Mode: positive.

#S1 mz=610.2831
85.0284 -- 0.07 <C4H5O2+>
87.0441 -- 0.08 <C4H7O2+>
97.0282 -- 0.17 <C5H5O2+>
115.0389 -- 0.16 <C5H7O3+>
133.0490 -- 0.13 <C5H9O4+>
163.0756 -- 0.04
197.0595 -- 0.08 <C13H9O2+>
199.0757 -- 0.04 <C13H11O2+>
211.0752 -- 0.52 <C14H11O2+>
225.0907 -- 0.19 <C15H13O2+>
235.0751 -- 0.13 <C16H11O2+>
249.0906 -- 0.11 <C17H13O2+>
263.1427 -- 0.04
277.0862 -- 0.05 <C18H13O3+>
281.1534 -- 1.00 <C19H21O2+>
299.1644 -- 0.04 <C19H23O3+>
305.1533 -- 0.25 <C21H21O2+>
317.1520 -- 0.04 <C22H21O2+>
319.1695 -- 0.04 <C22H23O2+>
323.1639 -- 0.05 <C21H23O3+>
347.1629 -- 0.21
377.1767 -- 0.10
Result: Tentatively Aceroside III, OCC1(O)COC(OCC2OC(OC3CCCCc4ccc(O)c(c4)Oc4ccc(cc4)CC3)C(O)C(O)C2O)C1O or a related isomer (C30H40O12, [M+NH4]+). Retention time: 3.6 min.
Possible structures for C30H40O12 [M+NH4]+ (probability): 34% Aceroside III, OCC1(O)COC(OCC2OC(OC3CCCCc4ccc(O)c(c4)Oc4ccc(cc4)CC3)C(O)C(O)C2O)C1O | 13% OCC1(O)COC(OCC2OC(OC3CCCCc4ccc(O)c(c4)Oc4cccc(c4)CC3)C(O)C(O)C2O)C1O | 53% not listed

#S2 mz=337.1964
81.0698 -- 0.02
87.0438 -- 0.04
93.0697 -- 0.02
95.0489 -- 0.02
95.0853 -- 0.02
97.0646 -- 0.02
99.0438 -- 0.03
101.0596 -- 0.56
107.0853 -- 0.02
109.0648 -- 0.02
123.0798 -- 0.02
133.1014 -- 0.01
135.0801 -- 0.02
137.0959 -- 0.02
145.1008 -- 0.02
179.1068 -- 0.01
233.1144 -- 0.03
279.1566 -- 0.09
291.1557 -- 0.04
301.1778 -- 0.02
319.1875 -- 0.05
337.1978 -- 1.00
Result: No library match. Candidate ion formulas, none certain: C14H29N2O7+ (score 0.51, explains 78%). The first would be C14H28N2O7 as [M+H]+. Assuming C14H29N2O7+: main product ions: 291.1557 C12H23N2O6+, 101.0596 C5H9O2+, 99.0438 C5H7O2+, 87.0438 C4H7O2+. Retention time: 3.6 min.

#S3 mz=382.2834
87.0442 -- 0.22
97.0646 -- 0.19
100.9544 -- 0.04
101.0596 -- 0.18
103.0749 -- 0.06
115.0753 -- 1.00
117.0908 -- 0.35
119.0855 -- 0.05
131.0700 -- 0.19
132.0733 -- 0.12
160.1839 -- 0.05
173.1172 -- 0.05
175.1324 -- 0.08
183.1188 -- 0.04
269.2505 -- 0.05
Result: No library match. No formula scored well. By mass alone: 131.0700 C6H11O3+, 117.0908 C6H13O2+, 115.0753 C6H11O2+, 101.0596 C5H9O2+, 97.0646 C6H9O+, 87.0442 C4H7O2+. Retention time: 3.7 min.

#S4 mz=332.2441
95.0496 -- 0.43 <C6H7O+>
97.0646 -- 0.54 <C6H9O+>
99.0438 -- 0.37 <C5H7O2+>
107.0855 -- 0.59 <C8H11+>
109.1012 -- 1.00 <C8H13+>
123.0803 -- 0.64 <C8H11O+>
125.0596 -- 0.88 <C7H9O2+>
133.1014 -- 0.61 <C10H13+ loss of C7H21NO5>
135.0803 -- 0.58 <C9H11O+ loss of C8H23NO4>
143.0703 -- 0.98 <C7H11O3+ loss of C10H23NO2>
151.1115 -- 0.78 <C10H15O+ loss of C7H19NO4>
169.1221 -- 0.62 <C10H17O2+ loss of C7H17NO3>
173.1170 -- 0.80 <C9H17O3+ loss of C8H17NO2>
175.1110 -- 0.66 <C12H15O+ loss of C5H19NO4>
203.1997 -- 0.45 <C12H27O2+ loss of C5H7NO3>
233.1529 -- 0.61 <C15H21O2+ loss of C2H13NO3>
251.1640 -- 0.68 <C15H23O3+ loss of C2H11NO2>
297.1686 -- 0.48
Result: C17H34NO5+; most likely C17H30O5 as [M+NH4]+. No structure assigned. Retention time: 3.9 min.

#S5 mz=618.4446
75.0442 -- 0.14 <C3H7O2+>
85.0647 -- 0.08 <C5H9O+>
87.0439 -- 0.13 <C4H7O2+>
87.0807 -- 0.05 <C5H11O+>
89.0597 -- 0.93 <C4H9O2+>
97.0649 -- 0.08 <C6H9O+>
99.0803 -- 0.11 <C6H11O+>
101.0596 -- 0.39 <C5H9O2+>
103.0752 -- 1.00 <C5H11O2+>
113.0595 -- 0.06 <C6H9O2+>
115.0751 -- 0.21 <C6H11O2+>
117.0908 -- 0.20 <C6H13O2+>
133.0860 -- 0.27 <C6H13O3+>
143.1068 -- 0.05 <C8H15O2+>
147.1013 -- 0.38 <C7H15O3+>
161.1173 -- 0.14 <C8H17O3+>
173.1170 -- 0.10 <C9H17O3+>
175.1335 -- 0.05 <C9H19O3+>
191.1278 -- 0.10 <C9H19O4+>
205.1430 -- 0.11 <C10H21O4+>
219.1591 -- 0.07 <C11H23O4+>
601.4155 -- 0.06 <C29H61O12+ loss of NH3>
Result: C29H64NO12+; most likely C29H60O12 as [M+NH4]+. No structure assigned. Class: Organooxygen compounds. Retention time: 4.1 min.

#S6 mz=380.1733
79.0176 -- 0.04
83.0855 -- 0.05 <C6H11+>
99.0075 -- 0.19 <C4H3O3+>
101.0232 -- 0.09 <C4H5O3+>
110.8697 -- 0.03
117.0179 -- 0.06 <C4H5O4+>
125.0956 -- 0.06 <C8H13O+>
127.1116 -- 0.05 <C8H15O+>
142.9612 -- 0.03
151.1118 -- 0.04
180.9801 -- 0.34 <C4H5O6S+ loss of C12H25NO>
198.9905 -- 1.00 <C4H7O7S+ loss of C12H23N>
278.3250 -- 0.05
334.1712 -- 0.05
Result: Tentatively Dicyclohexyl sulfosuccinate, O=C(CC(C(=O)OC1CCCCC1)S(=O)(=O)O)OC1CCCCC1 (C16H26O7S, [M+NH4]+). Class: Fatty Acyls. Retention time: 4.3 min.
Possible structures for C16H26O7S [M+NH4]+ (probability): 64% Dicyclohexyl sulfosuccinate, O=C(CC(C(=O)OC1CCCCC1)S(=O)(=O)O)OC1CCCCC1 | 36% not listed

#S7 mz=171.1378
79.0544 -- 0.04 <C6H7+ loss of C4H12O2>
81.0700 -- 0.08 <C6H9+ loss of C4H10O2>
83.0493 -- 0.03
83.0856 -- 0.42 <C6H11+ loss of C4H8O2>
95.0855 -- 0.04
97.0648 -- 0.03
97.1011 -- 1.00 <C7H13+ loss of C3H6O2>
107.0854 -- 0.13 <C8H11+ loss of C2H8O2>
125.0960 -- 0.58 <C8H13O+ loss of C2H6O>
143.1064 -- 0.03
153.1272 -- 0.03
171.1376 -- 0.10 <C10H19O2+ precursor>
Result: A weak lead: FA 8:1 ethyl ester, C10H18O2, [M+H]+. Retention time: 4.3 min.

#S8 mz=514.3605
83.0495 -- 0.03
85.0648 -- 0.04 <C5H9O+>
87.0441 -- 0.13 <C4H7O2+>
97.0648 -- 0.03
99.0438 -- 0.05 <C5H7O2+>
101.0596 -- 1.00 <C5H9O2+>
103.0753 -- 0.21 <C5H11O2+>
107.0852 -- 0.04 <C8H11+>
109.0648 -- 0.03
117.0906 -- 0.07 <C6H13O2+>
121.1011 -- 0.03
123.0796 -- 0.04
125.0956 -- 0.04 <C8H13O+>
131.0701 -- 0.97 <C6H11O3+>
135.0797 -- 0.05 <C9H11O+>
153.0908 -- 0.03
159.1168 -- 0.05 <C12H15+>
167.1066 -- 0.05 <C10H15O2+>
183.1017 -- 0.05 <C10H15O3+>
189.1125 -- 0.04
330.8329 -- 0.03
497.3298 -- 0.04
Result: C24H52NO10+; most likely C24H48O10 as [M+NH4]+. No structure assigned. Retention time: 4.4 min.

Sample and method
Study organism: Homo sapiens
MS platform: Q Exactive
Run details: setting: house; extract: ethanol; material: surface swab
Data set: Homechem LCMS data
Repository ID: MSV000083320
